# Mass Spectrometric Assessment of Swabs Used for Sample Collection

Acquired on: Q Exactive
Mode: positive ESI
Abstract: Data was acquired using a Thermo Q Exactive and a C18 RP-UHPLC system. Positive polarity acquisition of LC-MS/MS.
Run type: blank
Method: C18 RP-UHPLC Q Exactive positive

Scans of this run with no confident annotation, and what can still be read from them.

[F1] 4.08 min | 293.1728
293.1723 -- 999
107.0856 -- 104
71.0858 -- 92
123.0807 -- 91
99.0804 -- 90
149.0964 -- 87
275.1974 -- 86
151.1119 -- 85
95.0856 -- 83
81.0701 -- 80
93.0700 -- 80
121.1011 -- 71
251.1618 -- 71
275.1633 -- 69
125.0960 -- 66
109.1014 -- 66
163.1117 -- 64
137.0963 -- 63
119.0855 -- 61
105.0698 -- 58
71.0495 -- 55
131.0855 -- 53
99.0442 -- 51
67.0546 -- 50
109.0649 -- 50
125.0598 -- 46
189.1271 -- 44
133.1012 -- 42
Ion formula probably C15H26NaO4+. This ion alone may not settle the call. (p = 0.69).
Annotated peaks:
- 293.1723 = precursor
- 251.1618 = C13H24NaO3+ loss of C2H2O
- 189.1271 = C13H17O+ loss of C2H9NaO3
- 163.1117 = C11H15O+ loss of C4H11NaO3
- 151.1119 = C10H15O+ loss of C5H11NaO3
- 149.0964 = C10H13O+ loss of C5H13NaO3
- 137.0963 = C9H13O+ loss of C6H13NaO3
- 133.1012 = C10H13+ loss of C5H13NaO4
- 131.0855 = C10H11+ loss of C5H15NaO4
- 125.0960 = C8H13O+ loss of C7H13NaO3
- 125.0598 = C7H9O2+ loss of C8H17NaO2
- 123.0807 = C8H11O+ loss of C7H15NaO3
- 121.1011 = C9H13+ loss of C6H13NaO4
- 119.0855 = C9H11+ loss of C6H15NaO4
- 109.1014 = C8H13+ loss of C7H13NaO4
- 109.0649 = C7H9O+ loss of C8H17NaO3
- 107.0856 = C8H11+ loss of C7H15NaO4
- 105.0698 = C8H9+ loss of C7H17NaO4
- 99.0804 = C6H11O+ loss of C9H15NaO3
- 99.0442 = C5H7O2+ loss of C10H19NaO2
- 95.0856 = C7H11+ loss of C8H15NaO4
- 93.0700 = C7H9+
- 81.0701 = C6H9+
- 71.0858 = C5H11+
- 71.0495 = C4H7O+
- 67.0546 = C5H7+

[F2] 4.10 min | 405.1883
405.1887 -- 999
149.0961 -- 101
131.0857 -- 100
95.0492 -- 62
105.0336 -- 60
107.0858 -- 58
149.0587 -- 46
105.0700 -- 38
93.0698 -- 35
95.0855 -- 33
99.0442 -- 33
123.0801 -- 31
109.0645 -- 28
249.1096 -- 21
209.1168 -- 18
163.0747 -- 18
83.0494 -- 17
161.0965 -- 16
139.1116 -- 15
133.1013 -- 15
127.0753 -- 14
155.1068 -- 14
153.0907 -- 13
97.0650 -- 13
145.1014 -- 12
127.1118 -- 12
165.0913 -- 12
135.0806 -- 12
Likely formula C20H30O7 ([M+Na]+, ion C20H30NaO7+). A better scan would help confirm this. (p = 0.86).
Annotated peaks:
- 405.1887 = precursor
- 249.1096 = C12H18NaO4+ loss of C8H12O3
- 209.1168 = C12H17O3+ loss of C8H13NaO4
- 165.0913 = C10H13O2+
- 163.0747 = C10H11O2+
- 161.0965 = C11H13O+
- 155.1068 = C9H15O2+
- 153.0907 = C9H13O2+
- 149.0961 = C10H13O+
- 145.1014 = C11H13+
- 139.1116 = C9H15O+
- 135.0806 = C9H11O+
- 133.1013 = C10H13+
- 131.0857 = C10H11+
- 127.1118 = C8H15O+
- 127.0753 = C7H11O2+
- 123.0801 = C8H11O+
- 109.0645 = C7H9O+
- 107.0858 = C8H11+
- 105.0700 = C8H9+
- 105.0336 = C7H5O+
- 99.0442 = C5H7O2+
- 97.0650 = C6H9O+
- 95.0855 = C7H11+
- 95.0492 = C6H7O+
- 93.0698 = C7H9+
- 83.0494 = C5H7O+

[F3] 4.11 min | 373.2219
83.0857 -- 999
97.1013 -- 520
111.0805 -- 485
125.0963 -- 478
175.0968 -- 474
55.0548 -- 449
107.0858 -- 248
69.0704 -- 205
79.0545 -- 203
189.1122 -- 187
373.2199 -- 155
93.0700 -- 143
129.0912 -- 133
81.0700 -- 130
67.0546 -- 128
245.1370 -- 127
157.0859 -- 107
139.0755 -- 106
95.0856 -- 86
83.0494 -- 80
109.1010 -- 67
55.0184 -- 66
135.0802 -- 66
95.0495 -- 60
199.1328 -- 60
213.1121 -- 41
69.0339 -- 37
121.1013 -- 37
Ion formula probably C19H33O7+. (p = 0.88).
Annotated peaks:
- 373.2199 = precursor
- 213.1121 = C11H17O4+ loss of C8H16O3
- 199.1328 = C11H19O3+ loss of C8H14O4
- 189.1122 = C9H17O4+ loss of C10H16O3
- 175.0968 = C8H15O4+ loss of C11H18O3
- 157.0859 = C8H13O3+
- 139.0755 = C8H11O2+
- 135.0802 = C9H11O+
- 129.0912 = C7H13O2+
- 125.0963 = C8H13O+
- 111.0805 = C7H11O+
- 109.1010 = C8H13+
- 107.0858 = C8H11+
- 97.1013 = C7H13+
- 95.0856 = C7H11+
- 95.0495 = C6H7O+
- 93.0700 = C7H9+
- 83.0857 = C6H11+
- 83.0494 = C5H7O+
- 81.0700 = C6H9+
- 79.0545 = C6H7+
- 69.0704 = C5H9+
- 67.0546 = C5H7+
- 55.0548 = C4H7+
- 55.0184 = C3H3O+

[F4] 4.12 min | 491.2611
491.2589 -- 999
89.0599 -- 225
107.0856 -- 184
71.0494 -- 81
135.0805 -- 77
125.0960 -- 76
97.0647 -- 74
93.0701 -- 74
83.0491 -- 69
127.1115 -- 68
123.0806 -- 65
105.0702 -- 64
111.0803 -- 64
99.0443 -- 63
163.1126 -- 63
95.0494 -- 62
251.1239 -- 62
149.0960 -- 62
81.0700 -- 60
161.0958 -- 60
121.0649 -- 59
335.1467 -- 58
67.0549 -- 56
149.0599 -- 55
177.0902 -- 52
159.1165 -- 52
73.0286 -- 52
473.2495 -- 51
By mass alone: 159.1165 C12H15+, 149.0960 C10H13O+, 135.0805 C9H11O+, 127.1115 C8H15O+, 125.0960 C8H13O+, 123.0806 C8H11O+, 121.0649 C8H9O+, 111.0803 C7H11O+, 107.0856 C8H11+, 105.0702 C8H9+, 99.0443 C5H7O2+, 97.0647 C6H9O+, 95.0494 C6H7O+, 93.0701 C7H9+, 89.0599 C4H9O2+, 83.0491 C5H7O+, 81.0700 C6H9+, 73.0286 C3H5O2+, 71.0494 C4H7O+, 67.0549 C5H7+. Often a marker: 89.0599 (polyethylene glycol unit); isomers are possible. Tentative formulas, best first: C22H39N2O10+, score 0.16. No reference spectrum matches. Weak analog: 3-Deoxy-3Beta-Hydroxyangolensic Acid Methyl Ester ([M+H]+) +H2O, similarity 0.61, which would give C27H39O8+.

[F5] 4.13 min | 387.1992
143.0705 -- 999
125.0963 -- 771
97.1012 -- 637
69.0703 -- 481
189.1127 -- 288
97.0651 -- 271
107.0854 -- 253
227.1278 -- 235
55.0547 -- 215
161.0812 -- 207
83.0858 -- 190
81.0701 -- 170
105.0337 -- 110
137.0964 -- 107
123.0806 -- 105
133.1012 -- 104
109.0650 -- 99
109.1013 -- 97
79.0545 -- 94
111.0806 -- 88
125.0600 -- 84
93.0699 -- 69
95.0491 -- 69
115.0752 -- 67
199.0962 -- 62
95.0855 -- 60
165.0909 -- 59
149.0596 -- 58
Likely formula C19H30O8 ([M+H]+, ion C19H31O8+). (p = 0.76).
Annotated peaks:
- 227.1278 = C12H19O4+ loss of C7H12O4
- 199.0962 = C10H15O4+ loss of C9H16O4
- 189.1127 = C9H17O4+ loss of C10H14O4
- 165.0909 = C10H13O2+
- 161.0812 = C7H13O4+
- 149.0596 = C9H9O2+
- 143.0705 = C7H11O3+
- 137.0964 = C9H13O+
- 133.1012 = C10H13+
- 125.0963 = C8H13O+
- 125.0600 = C7H9O2+
- 123.0806 = C8H11O+
- 115.0752 = C6H11O2+
- 111.0806 = C7H11O+
- 109.1013 = C8H13+
- 109.0650 = C7H9O+
- 107.0854 = C8H11+
- 105.0337 = C7H5O+
- 97.1012 = C7H13+
- 97.0651 = C6H9O+
- 95.0855 = C7H11+
- 95.0491 = C6H7O+
- 93.0699 = C7H9+
- 83.0858 = C6H11+
- 81.0701 = C6H9+
- 79.0545 = C6H7+
- 69.0703 = C5H9+
- 55.0547 = C4H7+

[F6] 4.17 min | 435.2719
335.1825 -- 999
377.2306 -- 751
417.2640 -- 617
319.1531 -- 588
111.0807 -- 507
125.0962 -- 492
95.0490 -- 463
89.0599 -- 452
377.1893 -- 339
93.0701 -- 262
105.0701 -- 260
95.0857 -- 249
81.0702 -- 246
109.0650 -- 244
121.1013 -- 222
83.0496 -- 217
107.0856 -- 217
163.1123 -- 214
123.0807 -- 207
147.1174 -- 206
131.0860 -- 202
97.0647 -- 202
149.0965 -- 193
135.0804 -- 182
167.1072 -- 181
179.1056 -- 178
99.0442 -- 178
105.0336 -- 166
By mass alone: 167.1072 C10H15O2+, 163.1123 C11H15O+, 149.0965 C10H13O+, 147.1174 C11H15+, 135.0804 C9H11O+, 131.0860 C10H11+, 125.0962 C8H13O+, 123.0807 C8H11O+, 121.1013 C9H13+, 111.0807 C7H11O+, 109.0650 C7H9O+, 107.0856 C8H11+, 105.0701 C8H9+, 99.0442 C5H7O2+, 97.0647 C6H9O+, 95.0857 C7H11+, 95.0490 C6H7O+, 93.0701 C7H9+, 89.0599 C4H9O2+, 83.0496 C5H7O+, 81.0702 C6H9+. Often a marker: 89.0599 (polyethylene glycol unit); isomers are possible. No confident formula. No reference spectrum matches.

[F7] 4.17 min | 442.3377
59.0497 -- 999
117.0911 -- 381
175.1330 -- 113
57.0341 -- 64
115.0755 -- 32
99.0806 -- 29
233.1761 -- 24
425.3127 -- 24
[M+NH4]+ of C21H44O8, probably PPG (7), CC(O)COC(C)COC(C)COC(C)COC(C)COC(C)COC(C)CO. Class: Organooxygen compounds. (p = 0.86).
Structure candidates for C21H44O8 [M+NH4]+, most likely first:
- PPG (7), CC(O)COC(C)COC(C)COC(C)COC(C)COC(C)COC(C)CO, p=86%
- CC(O)COCC(C)OCC(C)OCC(C)OCC(C)OCC(C)OCC(C)O, p=3%
- other, p=11%
Annotated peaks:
- 175.1330 = C9H19O3+
- 117.0911 = C6H13O2+
- 59.0497 = C3H7O+
- 57.0341 = C3H5O+

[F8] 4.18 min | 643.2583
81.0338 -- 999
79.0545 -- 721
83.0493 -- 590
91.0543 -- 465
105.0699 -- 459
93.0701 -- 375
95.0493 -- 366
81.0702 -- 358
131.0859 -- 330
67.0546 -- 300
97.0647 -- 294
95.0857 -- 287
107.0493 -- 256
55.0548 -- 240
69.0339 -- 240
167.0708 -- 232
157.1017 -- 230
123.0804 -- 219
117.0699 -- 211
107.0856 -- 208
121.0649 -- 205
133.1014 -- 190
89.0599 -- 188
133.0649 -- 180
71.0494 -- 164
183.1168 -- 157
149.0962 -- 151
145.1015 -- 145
Tentative formulas, best first: C30H43O15+, score 0.87. If right, neutral C30H42O15, [M+H]+. Under C30H43O15+: fragment formulas: 183.1168 C14H15+, 167.0708 C9H11O3+, 157.1017 C12H13+, 149.0962 C10H13O+, 145.1015 C11H13+, 133.1014 C10H13+, 133.0649 C9H9O+, 131.0859 C10H11+, 123.0804 C8H11O+, 121.0649 C8H9O+, 117.0699 C9H9+, 107.0856 C8H11+, 107.0493 C7H7O+, 105.0699 C8H9+, 97.0647 C6H9O+, 95.0857 C7H11+, 95.0493 C6H7O+, 93.0701 C7H9+, 91.0543 C7H7+, 89.0599 C4H9O2+, 83.0493 C5H7O+, 81.0702 C6H9+, 81.0338 C5H5O+, 79.0545 C6H7+, 71.0494 C4H7O+, 69.0339 C4H5O+, 67.0546 C5H7+, 55.0548 C4H7+. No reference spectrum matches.

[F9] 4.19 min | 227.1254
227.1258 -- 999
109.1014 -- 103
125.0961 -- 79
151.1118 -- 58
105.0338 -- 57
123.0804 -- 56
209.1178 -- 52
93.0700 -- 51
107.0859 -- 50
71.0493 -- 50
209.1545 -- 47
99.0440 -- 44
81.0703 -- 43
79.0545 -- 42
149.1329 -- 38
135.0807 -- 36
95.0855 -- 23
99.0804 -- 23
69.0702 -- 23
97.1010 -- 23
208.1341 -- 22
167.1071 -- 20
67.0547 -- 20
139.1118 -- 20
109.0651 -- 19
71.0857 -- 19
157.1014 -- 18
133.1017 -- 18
Ion formula probably C10H20NaO4+. This spectrum alone may not be enough to confirm it. (p = 0.75).
Annotated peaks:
- 227.1258 = precursor
- 167.1071 = C10H15O2+ loss of H5NaO2
- 151.1118 = C10H15O+ loss of H5NaO3
- 139.1118 = C9H15O+ loss of CH5NaO3
- 135.0807 = C9H11O+ loss of CH9NaO3
- 133.1017 = C10H13+ loss of H7NaO4
- 125.0961 = C8H13O+ loss of C2H7NaO3
- 123.0804 = C8H11O+ loss of C2H9NaO3
- 109.1014 = C8H13+ loss of C2H7NaO4
- 109.0651 = C7H9O+ loss of C3H11NaO3
- 107.0859 = C8H11+ loss of C2H9NaO4
- 99.0804 = C6H11O+ loss of C4H9NaO3
- 99.0440 = C5H7O2+ loss of C5H13NaO2
- 97.1010 = C7H13+ loss of C3H7NaO4
- 95.0855 = C7H11+ loss of C3H9NaO4
- 93.0700 = C7H9+ loss of C3H11NaO4
- 81.0703 = C6H9+ loss of C4H11NaO4
- 79.0545 = C6H7+ loss of C4H13NaO4
- 71.0857 = C5H11+ loss of C5H9NaO4
- 71.0493 = C4H7O+ loss of C6H13NaO3
- 69.0702 = C5H9+ loss of C5H11NaO4
- 67.0547 = C5H7+ loss of C5H13NaO4

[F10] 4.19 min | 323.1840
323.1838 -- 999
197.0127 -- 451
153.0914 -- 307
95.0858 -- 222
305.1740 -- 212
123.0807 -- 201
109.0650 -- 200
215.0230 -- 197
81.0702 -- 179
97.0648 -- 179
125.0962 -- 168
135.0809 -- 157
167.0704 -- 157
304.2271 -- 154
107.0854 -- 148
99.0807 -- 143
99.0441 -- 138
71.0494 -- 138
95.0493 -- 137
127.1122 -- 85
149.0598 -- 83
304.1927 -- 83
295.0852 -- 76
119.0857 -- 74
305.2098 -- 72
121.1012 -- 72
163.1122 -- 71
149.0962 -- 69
Neutral losses: H2O to 305.1740. By mass alone: 163.1122 C11H15O+, 153.0914 C9H13O2+, 149.0962 C10H13O+, 135.0809 C9H11O+, 127.1122 C8H15O+, 125.0962 C8H13O+, 123.0807 C8H11O+, 121.1012 C9H13+, 119.0857 C9H11+, 109.0650 C7H9O+, 107.0854 C8H11+, 99.0807 C6H11O+, 99.0441 C5H7O2+, 97.0648 C6H9O+, 95.0858 C7H11+, 95.0493 C6H7O+, 81.0702 C6H9+, 71.0494 C4H7O+. No confident formula. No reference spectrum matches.

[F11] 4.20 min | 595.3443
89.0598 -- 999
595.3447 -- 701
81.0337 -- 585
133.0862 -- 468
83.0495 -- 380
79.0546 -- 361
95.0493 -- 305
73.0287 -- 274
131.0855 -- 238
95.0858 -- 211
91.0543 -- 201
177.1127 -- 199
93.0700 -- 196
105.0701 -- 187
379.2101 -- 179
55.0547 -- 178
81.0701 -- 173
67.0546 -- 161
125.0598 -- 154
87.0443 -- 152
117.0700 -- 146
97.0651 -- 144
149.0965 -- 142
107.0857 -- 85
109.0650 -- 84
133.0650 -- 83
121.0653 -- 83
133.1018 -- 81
By mass alone: 149.0965 C10H13O+, 133.1018 C10H13+, 133.0862 C6H13O3+, 131.0855 C10H11+, 125.0598 C7H9O2+, 121.0653 C8H9O+, 117.0700 C9H9+, 109.0650 C7H9O+, 107.0857 C8H11+, 105.0701 C8H9+, 97.0651 C6H9O+, 95.0858 C7H11+, 95.0493 C6H7O+, 93.0700 C7H9+, 91.0543 C7H7+, 89.0598 C4H9O2+, 87.0443 C4H7O2+, 83.0495 C5H7O+, 81.0701 C6H9+, 81.0337 C5H5O+, 79.0546 C6H7+, 73.0287 C3H5O2+, 67.0546 C5H7+, 55.0547 C4H7+. Often a marker: 133.0862 (polyethylene glycol unit), 91.0543 (benzyl or tropylium), 89.0598 (polyethylene glycol unit); isomers are possible. Tentative formulas, best first: C30H52NaO10+, score 0.30. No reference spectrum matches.

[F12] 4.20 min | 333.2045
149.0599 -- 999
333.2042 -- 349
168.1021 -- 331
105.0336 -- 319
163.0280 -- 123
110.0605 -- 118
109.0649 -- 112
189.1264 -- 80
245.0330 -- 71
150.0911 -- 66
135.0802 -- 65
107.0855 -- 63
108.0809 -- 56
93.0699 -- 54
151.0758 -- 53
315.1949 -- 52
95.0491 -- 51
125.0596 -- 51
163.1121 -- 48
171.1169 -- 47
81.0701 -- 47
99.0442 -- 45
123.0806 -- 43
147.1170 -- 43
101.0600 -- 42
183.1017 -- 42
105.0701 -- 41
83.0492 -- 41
Ion formula probably C20H29O4+. (p = 0.51).
Annotated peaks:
- 333.2042 = precursor
- 315.1949 = C20H27O3+ loss of H2O
- 183.1017 = C10H15O3+ loss of C10H14O
- 171.1169 = C13H15+ loss of C7H14O4
- 163.1121 = C11H15O+ loss of C9H14O3
- 151.0758 = C9H11O2+ loss of C11H18O2
- 149.0599 = C9H9O2+ loss of C11H20O2
- 147.1170 = C11H15+ loss of C9H14O4
- 135.0802 = C9H11O+ loss of C11H18O3
- 125.0596 = C7H9O2+
- 123.0806 = C8H11O+
- 109.0649 = C7H9O+
- 107.0855 = C8H11+
- 105.0701 = C8H9+
- 105.0336 = C7H5O+
- 101.0600 = C5H9O2+
- 99.0442 = C5H7O2+
- 95.0491 = C6H7O+
- 93.0699 = C7H9+
- 83.0492 = C5H7O+
- 81.0701 = C6H9+

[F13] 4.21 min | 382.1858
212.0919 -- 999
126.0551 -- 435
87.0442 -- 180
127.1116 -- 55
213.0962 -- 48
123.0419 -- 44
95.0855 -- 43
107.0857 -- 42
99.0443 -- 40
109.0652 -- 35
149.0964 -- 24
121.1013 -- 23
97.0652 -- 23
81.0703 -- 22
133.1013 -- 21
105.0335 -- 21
Tentative formulas, best first: C19H28NO7+, score 0.81. Under C19H28NO7+: fragments: 212.0919 C10H14NO4+, 127.1116 C8H15O+, 107.0857 C8H11+, 99.0443 C5H7O2+, 95.0855 C7H11+, 87.0442 C4H7O2+. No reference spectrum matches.

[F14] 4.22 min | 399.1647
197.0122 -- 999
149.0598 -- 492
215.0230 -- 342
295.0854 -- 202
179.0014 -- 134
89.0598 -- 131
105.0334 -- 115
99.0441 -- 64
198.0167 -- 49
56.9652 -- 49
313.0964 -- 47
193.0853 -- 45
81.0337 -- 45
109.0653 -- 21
Ion formula C19H27O9+; adduct and structure open. A better scan would help confirm this. Much of the strong signal is not assigned to this ion.

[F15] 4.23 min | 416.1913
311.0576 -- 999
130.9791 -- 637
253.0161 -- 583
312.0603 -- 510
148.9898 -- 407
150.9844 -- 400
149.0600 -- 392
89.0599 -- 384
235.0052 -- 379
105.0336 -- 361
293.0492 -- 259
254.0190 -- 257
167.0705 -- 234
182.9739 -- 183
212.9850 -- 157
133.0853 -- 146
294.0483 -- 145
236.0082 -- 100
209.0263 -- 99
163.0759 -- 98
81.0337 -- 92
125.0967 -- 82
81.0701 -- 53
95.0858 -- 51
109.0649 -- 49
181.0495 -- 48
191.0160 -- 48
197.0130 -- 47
Ion formula C19H30NO9+; adduct and structure open. A better scan would help confirm this. Much of the strong signal is not assigned to this ion.
